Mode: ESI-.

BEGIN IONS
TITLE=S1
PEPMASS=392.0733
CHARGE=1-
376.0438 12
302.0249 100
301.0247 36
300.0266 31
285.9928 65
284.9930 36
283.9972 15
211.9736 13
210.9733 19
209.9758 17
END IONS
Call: Candidate ion formulas, none certain: C17H18N3O4S2- (score 0.08, explains 82%). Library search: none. Retention 2.0 min.

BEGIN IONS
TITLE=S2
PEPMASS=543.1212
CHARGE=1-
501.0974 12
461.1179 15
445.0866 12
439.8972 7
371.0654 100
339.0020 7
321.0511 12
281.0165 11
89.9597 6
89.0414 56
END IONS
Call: Candidate ion formulas, none certain: C30H19ClF3N4O- (score 0.14, explains 88%). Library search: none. Retention 2.6 min.

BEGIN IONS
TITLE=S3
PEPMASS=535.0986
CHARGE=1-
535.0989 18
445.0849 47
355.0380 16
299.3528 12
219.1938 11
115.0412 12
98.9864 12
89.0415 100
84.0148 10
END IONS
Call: Neutral losses: C6H12O6 to 355.0380. By mass alone: 115.0412 C5H7O3-. Formula: undetermined. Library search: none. Retention 2.9 min.

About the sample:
Species: Homo sapiens
Mass spectrometer: Thermo Scientific Q Exactive Orbitrap
Run details: method: lipidomics negative mode; material: cerebrospinal fluid; treatment: intracerebroventricular transplantation of allogeneic neural stem cells; time: 1 month after transplantation; clinical group: secondary progressive multiple sclerosis; time group: FU1
Data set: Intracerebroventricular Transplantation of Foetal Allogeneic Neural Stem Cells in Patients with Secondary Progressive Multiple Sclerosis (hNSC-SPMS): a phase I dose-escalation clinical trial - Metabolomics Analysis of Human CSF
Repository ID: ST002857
